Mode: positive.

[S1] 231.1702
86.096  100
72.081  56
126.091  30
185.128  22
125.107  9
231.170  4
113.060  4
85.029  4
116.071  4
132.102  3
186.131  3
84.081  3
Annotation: Tentatively ValylIsoleucine, CCC(C)C(NC(=O)C(N)C(C)C)C(=O)O or a related isomer (C11H22N2O3, [M+H]+). Class: Carboxylic acids and derivatives. Estimated probability 0.52. tR 0.7 min.
Assigned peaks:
  231.170 = precursor
  185.128 = C9H17N2O2+
  126.091 = C7H12NO+
  125.107 = C7H13N2+
  86.096 = C5H12N+
  72.081 = C4H10N+

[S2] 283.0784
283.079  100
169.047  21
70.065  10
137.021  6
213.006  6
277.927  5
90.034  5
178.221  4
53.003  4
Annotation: Mass differences fit C6H10O4 to 137.021. Low-mass fragments fit 70.065 C4H8N+. Commonly read as 70.065 (proline immonium), though other structures fit. tR 1.0 min.

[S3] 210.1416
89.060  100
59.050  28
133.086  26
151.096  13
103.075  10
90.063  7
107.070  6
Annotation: Likely formula C9H20O5 ([M+H]+, ion C9H21O5+). Class: Organooxygen compounds. What was isolated is the M+1 isotope of that ion. Estimated probability 0.93. tR 0.8 min.

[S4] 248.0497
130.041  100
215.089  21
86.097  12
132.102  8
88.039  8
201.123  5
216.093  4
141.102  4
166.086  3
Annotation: [M+H]+ of C8H10FN3O3S; best candidate, uncertain: Emtricitabine, Nc1nc(=O)n(C2CSC(CO)O2)cc1F. Class: Nucleoside and nucleotide analogues. Estimated probability 0.67. tR 0.6 min.
Assigned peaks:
  130.041 = C4H5FN3O+
  88.039 = C3H6NO2+
Structure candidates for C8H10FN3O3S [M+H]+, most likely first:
  Emtricitabine, Nc1nc(=O)n(C2CSC(CO)O2)cc1F 67%
  Nc1nc(=O)n(C2COC(CO)S2)cc1F 4%
  something else 29%

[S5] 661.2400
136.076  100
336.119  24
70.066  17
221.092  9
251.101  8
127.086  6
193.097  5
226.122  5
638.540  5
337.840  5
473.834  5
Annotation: Low-mass fragments fit 136.076 C8H10NO+, 70.066 C4H8N+. Commonly read as 136.076 (tyrosine immonium), 70.066 (proline immonium), though other structures fit. Candidate ion formulas, none certain: C23H41N4O18+, score 0.15. tR 1.0 min.

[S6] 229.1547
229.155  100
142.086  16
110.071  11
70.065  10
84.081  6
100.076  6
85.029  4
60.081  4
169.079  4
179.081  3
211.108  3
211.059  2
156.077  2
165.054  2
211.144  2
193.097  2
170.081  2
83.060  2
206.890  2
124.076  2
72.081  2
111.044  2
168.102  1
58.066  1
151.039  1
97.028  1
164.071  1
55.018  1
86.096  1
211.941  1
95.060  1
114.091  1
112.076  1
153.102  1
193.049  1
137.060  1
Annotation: Likely formula C11H20N2O3 ([M+H]+, ion C11H21N2O3+). Estimated probability 0.78. tR 0.4 min.
Assigned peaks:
  229.155 = precursor
  211.144 = C11H19N2O2+
  168.102 = C9H14NO2+
  153.102 = C8H13N2O+
  142.086 = C7H12NO2+
  137.060 = C8H9O2+
  124.076 = C7H10NO+
  114.091 = C6H12NO+
  111.044 = C6H7O2+
  100.076 = C5H10NO+
  97.028 = C5H5O2+
  95.060 = C5H7N2+
  86.096 = C5H12N+
  85.029 = C4H5O2+
  84.081 = C5H10N+
  83.060 = C4H7N2+
  72.081 = C4H10N+
  70.065 = C4H8N+
  60.081 = C3H10N+
  58.066 = C3H8N+
  55.018 = C3H3O+

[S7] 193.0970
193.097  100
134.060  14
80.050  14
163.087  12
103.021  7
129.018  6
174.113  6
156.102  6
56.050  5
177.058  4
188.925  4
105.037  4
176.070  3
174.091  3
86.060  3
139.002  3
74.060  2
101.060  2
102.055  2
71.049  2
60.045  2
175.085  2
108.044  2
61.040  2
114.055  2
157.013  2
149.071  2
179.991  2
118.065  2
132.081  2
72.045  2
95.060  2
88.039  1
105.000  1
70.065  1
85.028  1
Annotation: [M+H]+ of C10H12N2O2; best candidate, uncertain: 3-Hydroxycotinine, CN1C(=O)C(O)CC1c1cccnc1. Estimated probability 0.56. tR 0.3 min.
Assigned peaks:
  193.097 = precursor
  176.070 = C10H10NO2+
  163.087 = C9H11N2O+
  149.071 = C8H9N2O+
  134.060 = C8H8NO+
  132.081 = C9H10N+
  118.065 = C8H8N+
  114.055 = C5H8NO2+
  108.044 = C6H6NO+
  102.055 = C4H8NO2+
  101.060 = C5H9O2+
  95.060 = C5H7N2+
  88.039 = C3H6NO2+
  86.060 = C4H8NO+
  85.028 = C4H5O2+
  80.050 = C5H6N+
  74.060 = C3H8NO+
  72.045 = C3H6NO+
  71.049 = C4H7O+
  70.065 = C4H8N+
  60.045 = C2H6NO+
  56.050 = C3H6N+
Structure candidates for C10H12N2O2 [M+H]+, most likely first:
  3-Hydroxycotinine, CN1C(=O)C(O)CC1c1cccnc1 56%
  n'-hydroxymethylnorcotinine, O=C1CCC(c2cccnc2)N1CO 7%
  Oxoamide, CNC(=O)CCC(=O)c1cccnc1 5%
  nicopholine, O=C(c1cccnc1)N1CCOCC1 5%
  something else 27%

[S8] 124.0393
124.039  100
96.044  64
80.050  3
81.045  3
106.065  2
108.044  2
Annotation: Likely formula C6H5NO2 ([M+H]+, ion C6H6NO2+). Estimated probability 0.75. tR 0.3 min.
Assigned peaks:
  124.039 = precursor
  96.044 = C5H6NO+
  80.050 = C5H6N+
Structure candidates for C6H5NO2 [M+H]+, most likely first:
  5-iminocyclohex-3-ene-1,2-dione, N=C1C=CC(=O)C(=O)C1 6%
  6-iminocyclohex-3-ene-1,2-dione, N=C1CC=CC(=O)C1=O 6%
  something else 88%

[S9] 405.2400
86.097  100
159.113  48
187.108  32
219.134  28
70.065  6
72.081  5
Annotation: Low-mass fragments fit 159.113 C7H15N2O2+, 86.097 C5H12N+, 70.065 C4H8N+. Commonly read as 86.097 (leucine or isoleucine immonium), though other structures fit. Candidate ion formulas, none certain: C22H33N2O5+, score 0.13. tR 0.9 min.

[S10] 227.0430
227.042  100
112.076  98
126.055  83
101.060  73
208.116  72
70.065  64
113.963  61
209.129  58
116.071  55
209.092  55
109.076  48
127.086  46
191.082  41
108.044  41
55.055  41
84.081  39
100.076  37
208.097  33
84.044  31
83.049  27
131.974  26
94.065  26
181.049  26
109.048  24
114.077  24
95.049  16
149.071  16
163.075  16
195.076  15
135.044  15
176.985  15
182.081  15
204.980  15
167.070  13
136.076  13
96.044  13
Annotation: Low-mass fragments fit 116.071 C5H10NO2+, 108.044 C6H6NO+, 84.044 C4H6NO+, 70.065 C4H8N+. Commonly read as 84.044 (glutamate or glutamine fragment), 70.065 (proline immonium), though other structures fit. tR 0.4 min.

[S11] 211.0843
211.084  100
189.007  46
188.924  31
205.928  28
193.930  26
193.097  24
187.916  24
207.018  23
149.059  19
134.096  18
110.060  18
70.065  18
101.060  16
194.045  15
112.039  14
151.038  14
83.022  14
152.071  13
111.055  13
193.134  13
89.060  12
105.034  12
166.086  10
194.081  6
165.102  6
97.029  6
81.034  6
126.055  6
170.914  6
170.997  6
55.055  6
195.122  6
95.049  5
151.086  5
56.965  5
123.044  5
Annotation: Tentative composition C8H16KN2O2+. This ion alone may not settle the call. tR 0.5 min.

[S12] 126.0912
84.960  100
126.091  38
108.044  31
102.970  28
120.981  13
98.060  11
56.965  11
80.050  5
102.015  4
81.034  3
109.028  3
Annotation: Tentative composition C7H12NO+. May be an in-source fragment. Some main peaks are unassigned, so the spectrum may be mixed. tR 0.6 min.

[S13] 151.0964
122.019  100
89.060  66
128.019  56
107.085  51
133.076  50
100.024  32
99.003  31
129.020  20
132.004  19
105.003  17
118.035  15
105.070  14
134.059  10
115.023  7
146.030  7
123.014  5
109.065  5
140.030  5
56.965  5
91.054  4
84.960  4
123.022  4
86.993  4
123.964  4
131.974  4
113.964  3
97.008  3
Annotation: The ion is C6H15O4+. May be an in-source fragment. Some main peaks are unassigned, so the spectrum may be mixed. tR 0.8 min.

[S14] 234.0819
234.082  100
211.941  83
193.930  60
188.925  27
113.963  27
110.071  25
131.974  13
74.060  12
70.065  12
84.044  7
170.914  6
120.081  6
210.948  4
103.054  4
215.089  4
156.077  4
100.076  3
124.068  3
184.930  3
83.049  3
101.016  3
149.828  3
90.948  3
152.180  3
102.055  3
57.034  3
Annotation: Unassigned. tR 0.5 min.

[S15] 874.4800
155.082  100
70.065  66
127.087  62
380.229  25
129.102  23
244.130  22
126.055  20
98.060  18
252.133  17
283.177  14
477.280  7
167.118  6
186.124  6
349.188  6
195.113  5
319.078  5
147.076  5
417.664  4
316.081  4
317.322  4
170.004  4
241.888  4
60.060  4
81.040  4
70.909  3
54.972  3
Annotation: Likely formula C40H63N11O11 ([M+H]+, ion C40H64N11O11+). Class: Polypeptides. Estimated probability 0.86. tR 0.5 min.
Assigned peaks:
  283.177 = C13H23N4O3+
  252.133 = C12H18N3O3+
  195.113 = C10H15N2O2+
  186.124 = C8H16N3O2+
  167.118 = C9H15N2O+
  155.082 = C7H11N2O2+
  147.076 = C5H11N2O3+
  129.102 = C6H13N2O+
  127.087 = C6H11N2O+
  126.055 = C6H8NO2+
  98.060 = C5H8NO+
  70.065 = C4H8N+
Structure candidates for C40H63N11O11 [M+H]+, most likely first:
  NCCCCC(NC(=O)CNC(=O)C1CCCN1C(=O)C1CCCN1C(=O)C1CCCN1C(=O)C1CCCN1C(=O)CN)C(=O)N1CCCC1C(=O)NC(CCC(N)=O)C(=O)O (in silico) 14%
  something else 86%

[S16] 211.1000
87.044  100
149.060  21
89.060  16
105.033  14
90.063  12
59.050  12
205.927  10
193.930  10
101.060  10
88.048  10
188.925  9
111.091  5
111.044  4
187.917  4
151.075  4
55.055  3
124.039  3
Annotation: Low-mass fragments fit 89.060 C4H9O2+, 59.050 C3H7O+. Commonly read as 89.060 (polyethylene glycol unit), though other structures fit. tR 1.0 min.

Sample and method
Source: Homo sapiens
Mass spectrometer: Q Exactive
Preparation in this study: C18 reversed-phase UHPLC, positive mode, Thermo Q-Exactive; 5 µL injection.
This injection: time: 19:00; method: C18 reversed-phase, positive mode, Q Exactive
Dataset: SEED - - part 1 Jan 2018
Accession: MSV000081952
